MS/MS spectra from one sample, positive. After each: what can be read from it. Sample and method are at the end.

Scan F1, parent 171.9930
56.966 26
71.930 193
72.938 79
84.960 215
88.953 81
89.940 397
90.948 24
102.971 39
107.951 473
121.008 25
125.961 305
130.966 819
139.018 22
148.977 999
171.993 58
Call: Reads as inorganic or metal-containing ion. (p = 0.80). tR 0.5 min.

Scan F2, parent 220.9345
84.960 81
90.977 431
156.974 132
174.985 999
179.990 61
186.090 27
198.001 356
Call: Reads as inorganic or metal-containing ion. (p = 0.80). tR 0.5 min.

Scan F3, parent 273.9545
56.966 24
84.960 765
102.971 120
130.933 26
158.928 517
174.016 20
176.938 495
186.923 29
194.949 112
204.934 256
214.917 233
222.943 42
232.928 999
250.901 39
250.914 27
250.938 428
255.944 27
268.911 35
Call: Reads as inorganic or metal-containing ion. (p = 0.80). tR 0.6 min.

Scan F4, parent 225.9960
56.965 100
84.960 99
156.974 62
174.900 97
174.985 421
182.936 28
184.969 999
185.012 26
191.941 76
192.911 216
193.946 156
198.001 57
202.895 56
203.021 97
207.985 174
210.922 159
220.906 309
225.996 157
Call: Reads as inorganic or metal-containing ion. (p = 0.80). tR 0.6 min.

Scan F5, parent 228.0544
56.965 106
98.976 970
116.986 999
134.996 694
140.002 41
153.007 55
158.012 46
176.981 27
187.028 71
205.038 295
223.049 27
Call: Reads as calcium adduct ion (CaC8H14NO4+). (p = 0.91). tR 0.6 min.

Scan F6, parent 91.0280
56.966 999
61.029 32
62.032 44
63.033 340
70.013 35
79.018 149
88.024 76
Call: Mass differences fit CO to 63.033. No formula scored well. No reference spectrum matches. tR 0.6 min.

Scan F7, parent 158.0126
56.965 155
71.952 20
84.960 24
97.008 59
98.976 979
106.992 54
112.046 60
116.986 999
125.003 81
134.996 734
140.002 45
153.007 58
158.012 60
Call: Reads as calcium adduct ion (CaC4H8NO3+). (p = 0.91). tR 0.6 min.

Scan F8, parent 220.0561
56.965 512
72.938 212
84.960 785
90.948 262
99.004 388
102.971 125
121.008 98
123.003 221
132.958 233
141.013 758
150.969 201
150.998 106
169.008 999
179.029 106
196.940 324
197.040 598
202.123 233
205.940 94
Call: No formula scored well. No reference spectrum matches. tR 0.6 min.

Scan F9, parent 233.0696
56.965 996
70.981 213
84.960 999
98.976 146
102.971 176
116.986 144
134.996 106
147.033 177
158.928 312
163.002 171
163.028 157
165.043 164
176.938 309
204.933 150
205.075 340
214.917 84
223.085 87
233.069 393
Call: Reads as calcium adduct ion (CaC8H17O5+). (p = 0.68). tR 0.6 min.

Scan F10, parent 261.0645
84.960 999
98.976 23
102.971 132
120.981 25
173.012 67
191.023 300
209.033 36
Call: Reads as calcium adduct ion (CaC9H17O6+). (p = 0.92). tR 0.6 min.

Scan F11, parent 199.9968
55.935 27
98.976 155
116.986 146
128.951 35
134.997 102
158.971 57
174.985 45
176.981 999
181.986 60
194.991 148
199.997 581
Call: Reads as inorganic or metal-containing ion. (p = 0.80). tR 0.6 min.

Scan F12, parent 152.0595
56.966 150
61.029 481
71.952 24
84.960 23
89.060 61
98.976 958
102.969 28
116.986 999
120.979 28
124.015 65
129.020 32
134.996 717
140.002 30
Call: Small ions: 89.060 C4H9O2+. No formula scored well. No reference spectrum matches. tR 0.6 min.

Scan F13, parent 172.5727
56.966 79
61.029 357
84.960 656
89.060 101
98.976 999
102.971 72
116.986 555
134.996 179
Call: Reads as inorganic or metal-containing ion. A better scan would help confirm this. (p = 0.78). tR 0.6 min.

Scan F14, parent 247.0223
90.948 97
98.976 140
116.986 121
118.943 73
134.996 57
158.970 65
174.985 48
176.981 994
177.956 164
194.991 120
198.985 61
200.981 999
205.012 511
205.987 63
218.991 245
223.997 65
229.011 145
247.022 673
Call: Reads as inorganic or metal-containing ion. (p = 0.80). tR 0.6 min.

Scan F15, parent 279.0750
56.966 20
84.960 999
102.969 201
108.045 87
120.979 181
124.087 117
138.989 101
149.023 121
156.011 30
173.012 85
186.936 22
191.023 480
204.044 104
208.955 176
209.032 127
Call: Mass differences fit C2H5NO2 to 204.044. Small ions: 124.087 C6H10N3+, 108.045 C6H6NO+. No formula scored well. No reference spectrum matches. tR 0.7 min.

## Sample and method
Instrument: Q Exactive Plus
Setting: city: Rancho Cordova
Material: backyard soil
State: CA
Method: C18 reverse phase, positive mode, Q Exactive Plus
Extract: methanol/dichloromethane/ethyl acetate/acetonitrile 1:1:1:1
Project: Universtiy of Oklahoma USA soils 2019
